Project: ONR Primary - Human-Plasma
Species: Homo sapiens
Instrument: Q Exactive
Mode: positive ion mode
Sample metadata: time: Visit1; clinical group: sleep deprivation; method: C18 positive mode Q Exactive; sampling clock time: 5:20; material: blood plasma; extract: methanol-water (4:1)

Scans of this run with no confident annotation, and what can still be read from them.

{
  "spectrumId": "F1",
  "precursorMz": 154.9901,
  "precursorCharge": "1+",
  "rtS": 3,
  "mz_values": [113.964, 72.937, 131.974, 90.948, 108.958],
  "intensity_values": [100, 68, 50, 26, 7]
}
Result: Reads as inorganic or metal-containing ion. (p = 0.80)

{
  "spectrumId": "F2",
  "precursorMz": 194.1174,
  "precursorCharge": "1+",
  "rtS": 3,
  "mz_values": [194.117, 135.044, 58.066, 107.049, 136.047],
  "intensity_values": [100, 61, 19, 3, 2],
  "label": ["precursor", "C8H7O2+ (loss of C3H9N)", "C3H8N+", "C7H7O+ (loss of C4H9NO)", ""]
}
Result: [M]+ of C11H16NO2; a weak lead is (4-carboxyphenyl)methyl-trimethylazanium, C[N+](C)(C)Cc1ccc(C(=O)O)cc1 or something close to it. (p = 0.52).
Structure candidates for C11H16NO2 [M]+, most likely first: (4-carboxyphenyl)methyl-trimethylazanium, C[N+](C)(C)Cc1ccc(C(=O)O)cc1 0.35 | (3-carboxyphenyl)methyl-trimethylazanium, C[N+](C)(C)Cc1cccc(C(=O)O)c1 0.06 | other 0.59

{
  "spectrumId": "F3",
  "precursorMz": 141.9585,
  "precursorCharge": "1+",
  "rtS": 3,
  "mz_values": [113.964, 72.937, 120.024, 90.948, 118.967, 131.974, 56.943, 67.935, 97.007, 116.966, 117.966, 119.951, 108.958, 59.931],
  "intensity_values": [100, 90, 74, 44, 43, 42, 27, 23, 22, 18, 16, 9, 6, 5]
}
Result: Reads as inorganic or metal-containing ion. (p = 0.80)

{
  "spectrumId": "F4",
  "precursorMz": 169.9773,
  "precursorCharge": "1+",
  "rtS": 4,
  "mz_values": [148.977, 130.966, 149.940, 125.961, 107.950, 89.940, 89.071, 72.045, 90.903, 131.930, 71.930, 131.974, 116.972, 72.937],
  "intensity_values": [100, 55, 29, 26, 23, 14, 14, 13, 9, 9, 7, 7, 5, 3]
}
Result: Reads as inorganic or metal-containing ion. (p = 0.80)

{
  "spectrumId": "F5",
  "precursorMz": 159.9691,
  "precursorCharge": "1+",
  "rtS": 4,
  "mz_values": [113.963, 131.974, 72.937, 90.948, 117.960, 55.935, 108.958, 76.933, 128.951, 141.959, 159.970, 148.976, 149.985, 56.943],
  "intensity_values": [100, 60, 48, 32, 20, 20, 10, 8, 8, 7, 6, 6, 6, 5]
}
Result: Reads as inorganic or metal-containing ion. (p = 0.80)

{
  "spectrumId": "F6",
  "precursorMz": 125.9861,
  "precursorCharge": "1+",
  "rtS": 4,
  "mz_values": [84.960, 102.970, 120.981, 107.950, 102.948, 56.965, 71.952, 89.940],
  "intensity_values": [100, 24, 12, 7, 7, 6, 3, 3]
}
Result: Reads as inorganic or metal-containing ion. (p = 0.80)

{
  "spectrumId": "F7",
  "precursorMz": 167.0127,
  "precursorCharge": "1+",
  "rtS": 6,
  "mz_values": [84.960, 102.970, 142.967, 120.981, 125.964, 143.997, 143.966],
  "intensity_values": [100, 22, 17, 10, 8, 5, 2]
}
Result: Reads as inorganic or metal-containing ion. (p = 0.80)

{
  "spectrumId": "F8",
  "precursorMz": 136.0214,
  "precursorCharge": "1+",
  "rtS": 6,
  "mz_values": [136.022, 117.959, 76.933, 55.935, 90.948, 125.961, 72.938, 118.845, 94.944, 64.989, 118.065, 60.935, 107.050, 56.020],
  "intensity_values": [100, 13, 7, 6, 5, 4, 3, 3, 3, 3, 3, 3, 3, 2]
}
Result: Reads as inorganic or metal-containing ion. (p = 0.80)

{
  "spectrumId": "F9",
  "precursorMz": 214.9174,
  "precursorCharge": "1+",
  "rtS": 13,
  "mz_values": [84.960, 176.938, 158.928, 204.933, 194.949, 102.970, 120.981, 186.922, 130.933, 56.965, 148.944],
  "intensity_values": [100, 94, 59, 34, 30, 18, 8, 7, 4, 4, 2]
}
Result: Reads as inorganic or metal-containing ion. (p = 0.80)

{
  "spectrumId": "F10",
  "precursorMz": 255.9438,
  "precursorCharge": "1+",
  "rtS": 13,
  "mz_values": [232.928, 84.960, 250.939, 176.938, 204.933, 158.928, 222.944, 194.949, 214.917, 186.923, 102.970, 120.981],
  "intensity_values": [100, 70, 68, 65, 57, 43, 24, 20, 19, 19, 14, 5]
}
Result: Reads as inorganic or metal-containing ion. (p = 0.80)

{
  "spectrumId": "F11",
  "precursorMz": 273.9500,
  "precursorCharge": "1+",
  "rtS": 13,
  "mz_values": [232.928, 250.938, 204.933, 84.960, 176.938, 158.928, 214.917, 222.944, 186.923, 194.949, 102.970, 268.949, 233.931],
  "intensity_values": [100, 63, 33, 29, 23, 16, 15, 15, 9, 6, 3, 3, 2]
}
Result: Reads as inorganic or metal-containing ion. (p = 0.80)

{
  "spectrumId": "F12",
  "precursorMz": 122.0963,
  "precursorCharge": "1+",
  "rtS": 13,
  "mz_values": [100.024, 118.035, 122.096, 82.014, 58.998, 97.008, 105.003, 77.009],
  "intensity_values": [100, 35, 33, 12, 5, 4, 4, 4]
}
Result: Ion formula probably C8H12N+. Much of the strong signal is not assigned to this ion.

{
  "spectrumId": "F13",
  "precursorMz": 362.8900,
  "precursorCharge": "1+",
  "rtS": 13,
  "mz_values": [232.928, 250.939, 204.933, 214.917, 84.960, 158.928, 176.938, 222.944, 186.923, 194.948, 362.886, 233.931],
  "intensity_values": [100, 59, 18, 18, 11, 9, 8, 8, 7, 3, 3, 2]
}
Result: Reads as inorganic or metal-containing ion. (p = 0.80)

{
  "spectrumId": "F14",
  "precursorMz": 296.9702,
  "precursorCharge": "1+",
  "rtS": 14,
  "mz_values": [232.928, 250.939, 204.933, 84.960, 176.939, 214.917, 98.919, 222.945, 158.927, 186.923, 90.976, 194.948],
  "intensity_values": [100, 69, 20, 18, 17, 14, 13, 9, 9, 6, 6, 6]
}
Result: Reads as inorganic or metal-containing ion. (p = 0.80)

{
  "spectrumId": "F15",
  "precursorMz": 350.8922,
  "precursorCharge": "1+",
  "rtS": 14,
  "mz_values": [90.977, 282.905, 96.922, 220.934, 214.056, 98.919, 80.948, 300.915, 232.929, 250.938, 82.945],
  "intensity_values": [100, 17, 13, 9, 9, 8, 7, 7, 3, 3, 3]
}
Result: Reads as inorganic or metal-containing ion. (p = 0.80)

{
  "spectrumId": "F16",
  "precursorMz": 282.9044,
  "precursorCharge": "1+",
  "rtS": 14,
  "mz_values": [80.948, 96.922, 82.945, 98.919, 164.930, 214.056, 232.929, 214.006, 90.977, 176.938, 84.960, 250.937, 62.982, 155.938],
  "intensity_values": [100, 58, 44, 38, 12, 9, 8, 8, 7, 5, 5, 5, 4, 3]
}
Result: Reads as inorganic or metal-containing ion. (p = 0.80)

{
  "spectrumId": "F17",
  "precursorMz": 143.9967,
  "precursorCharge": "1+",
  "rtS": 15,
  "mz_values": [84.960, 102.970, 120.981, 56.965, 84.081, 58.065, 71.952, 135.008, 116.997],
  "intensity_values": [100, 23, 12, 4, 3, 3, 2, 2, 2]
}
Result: Reads as inorganic or metal-containing ion. (p = 0.80)

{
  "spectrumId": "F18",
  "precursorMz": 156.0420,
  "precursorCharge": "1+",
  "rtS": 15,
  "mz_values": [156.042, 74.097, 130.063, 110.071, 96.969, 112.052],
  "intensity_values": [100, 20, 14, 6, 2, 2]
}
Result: Reads as inorganic or metal-containing ion. This scan alone may not settle the call. (p = 0.78)

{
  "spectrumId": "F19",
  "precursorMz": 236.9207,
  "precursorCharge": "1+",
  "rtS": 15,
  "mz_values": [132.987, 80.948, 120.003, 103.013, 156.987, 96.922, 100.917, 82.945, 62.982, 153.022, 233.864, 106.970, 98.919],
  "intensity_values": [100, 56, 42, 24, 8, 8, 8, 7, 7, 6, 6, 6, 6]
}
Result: Reads as inorganic or metal-containing ion. (p = 0.80)

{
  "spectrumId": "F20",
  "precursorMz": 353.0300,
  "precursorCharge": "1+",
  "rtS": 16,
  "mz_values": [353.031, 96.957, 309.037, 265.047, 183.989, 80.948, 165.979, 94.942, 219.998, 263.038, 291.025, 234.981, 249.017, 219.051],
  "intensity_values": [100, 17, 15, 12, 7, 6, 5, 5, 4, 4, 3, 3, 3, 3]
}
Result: Likely calcium adduct ion: CaC13H12N3O5Na+. (p = 0.70)

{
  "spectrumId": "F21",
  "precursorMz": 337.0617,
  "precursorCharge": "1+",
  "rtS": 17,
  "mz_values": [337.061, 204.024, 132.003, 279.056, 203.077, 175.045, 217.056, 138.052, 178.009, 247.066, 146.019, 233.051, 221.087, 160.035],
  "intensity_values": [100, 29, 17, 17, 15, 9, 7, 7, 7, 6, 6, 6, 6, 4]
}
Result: Candidate ion formulas, none certain: C12H18ClN2O5S+ 0.09. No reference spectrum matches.

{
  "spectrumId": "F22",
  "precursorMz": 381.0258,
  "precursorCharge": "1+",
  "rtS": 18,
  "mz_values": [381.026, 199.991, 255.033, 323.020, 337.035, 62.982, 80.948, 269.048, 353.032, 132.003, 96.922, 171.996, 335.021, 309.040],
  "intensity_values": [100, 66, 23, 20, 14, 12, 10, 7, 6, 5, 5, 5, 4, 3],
  "label": ["precursor", "", "C11H9ClFN2O2+", "C12H8ClF4N2O2+ (loss of C2H2O2)", "C13H10ClF4N2O2+ (loss of CO2)", "", "", "", "C13H10ClF4N2O3+ (loss of CO)", "", "", "", "C13H8ClF4N2O2+ (loss of CH2O2)", "C12H10ClF4N2O+ (loss of C2O3)"]
}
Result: Ion formula probably C14H10ClF4N2O4+. (p = 0.64).
Structure candidates for C14H9ClF4N2O4 [M+H]+, most likely first: flufenpyr, Cc1c(C(F)(F)F)cnn(-c2cc(OCC(=O)O)c(Cl)cc2F)c1=O 0.23 | other 0.77

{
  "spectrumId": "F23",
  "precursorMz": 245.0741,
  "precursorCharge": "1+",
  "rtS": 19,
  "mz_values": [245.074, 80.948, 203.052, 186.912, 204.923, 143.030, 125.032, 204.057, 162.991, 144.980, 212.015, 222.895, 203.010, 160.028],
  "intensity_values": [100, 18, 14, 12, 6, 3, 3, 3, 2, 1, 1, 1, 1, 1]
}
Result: Ion formula probably C7H14N2NaO6+. Another ion of the same compound would help confirm this.

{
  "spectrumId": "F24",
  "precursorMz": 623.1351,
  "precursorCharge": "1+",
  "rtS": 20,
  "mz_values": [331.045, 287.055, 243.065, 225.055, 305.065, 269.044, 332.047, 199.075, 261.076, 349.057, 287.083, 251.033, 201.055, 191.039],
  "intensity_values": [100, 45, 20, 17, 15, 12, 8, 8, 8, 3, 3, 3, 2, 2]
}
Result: Candidate ion formulas, none certain: C29H28NaO14+ 0.14. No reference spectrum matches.

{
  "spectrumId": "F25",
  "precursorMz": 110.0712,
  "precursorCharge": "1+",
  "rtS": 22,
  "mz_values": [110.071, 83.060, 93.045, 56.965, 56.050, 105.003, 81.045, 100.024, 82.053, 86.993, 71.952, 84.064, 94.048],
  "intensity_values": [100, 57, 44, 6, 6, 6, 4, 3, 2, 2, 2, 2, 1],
  "label": ["precursor", "C4H7N2+ (loss of HCN)", "C5H5N2+ (loss of NH3)", "", "C3H6N+ (loss of C2H2N2)", "", "C4H5N2+ (loss of CH3N)", "", "", "", "", "", ""]
}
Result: Likely formula C5H7N3 ([M+H]+, ion C5H8N3+). (p = 0.90).
Structure candidates for C5H7N3 [M+H]+, most likely first: 2-(1H-imidazol-5-yl)ethenamine, NC=Cc1cnc[nH]1 0.07 | 3,4-diaminopyridine, N=c1cc[nH]cc1N 0.04 | other 0.89

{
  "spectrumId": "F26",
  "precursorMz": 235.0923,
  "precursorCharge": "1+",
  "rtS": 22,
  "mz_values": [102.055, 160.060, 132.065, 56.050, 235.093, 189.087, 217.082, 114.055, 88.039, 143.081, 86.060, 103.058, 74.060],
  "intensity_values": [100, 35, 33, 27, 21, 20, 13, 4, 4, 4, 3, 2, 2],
  "label": ["C4H8NO2+ (*CCNCC(=O)O)", "C6H10NO4+ (*CCN(CC(=O)O)CC(=O)O)", "C5H10NO3+", "C3H6N+", "precursor", "C7H13N2O4+ (loss of CH2O2)", "C8H13N2O5+ (loss of H2O)", "", "", "", "", "", ""]
}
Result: Likely Ethylenediaminetriacetic acid, O=C(O)CNCCN(CC(=O)O)CC(=O)O (C8H14N2O6, [M+H]+). Likely class: Carboxylic acids and derivatives. (p = 0.71).
Structure candidates for C8H14N2O6 [M+H]+, most likely first: Ethylenediaminetriacetic acid, O=C(O)CNCCN(CC(=O)O)CC(=O)O 0.71 | other 0.29

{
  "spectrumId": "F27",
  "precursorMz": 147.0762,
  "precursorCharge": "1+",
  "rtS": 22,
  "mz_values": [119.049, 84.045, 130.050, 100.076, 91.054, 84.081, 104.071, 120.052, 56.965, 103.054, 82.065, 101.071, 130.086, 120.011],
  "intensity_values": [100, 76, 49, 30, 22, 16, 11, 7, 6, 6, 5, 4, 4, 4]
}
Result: The ion is C5H11N2O3+.

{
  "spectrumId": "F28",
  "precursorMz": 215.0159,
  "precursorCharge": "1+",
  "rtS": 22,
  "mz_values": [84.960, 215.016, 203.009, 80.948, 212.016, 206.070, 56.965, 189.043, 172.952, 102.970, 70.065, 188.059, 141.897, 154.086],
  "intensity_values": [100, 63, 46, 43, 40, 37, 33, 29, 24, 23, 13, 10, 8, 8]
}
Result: Formula: undetermined. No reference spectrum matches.

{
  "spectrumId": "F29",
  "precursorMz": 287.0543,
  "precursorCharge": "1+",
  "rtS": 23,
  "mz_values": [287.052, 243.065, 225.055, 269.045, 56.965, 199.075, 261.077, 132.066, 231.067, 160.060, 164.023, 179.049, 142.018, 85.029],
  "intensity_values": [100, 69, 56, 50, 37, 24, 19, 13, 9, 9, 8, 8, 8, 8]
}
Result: Losses from the precursor: H2O to 269.045, CO2 to 243.065. Fragments with one fitting formula: 160.060 C6H10NO4+, 132.066 C5H10NO3+, 85.029 C4H5O2+. Formula: undetermined. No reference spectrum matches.
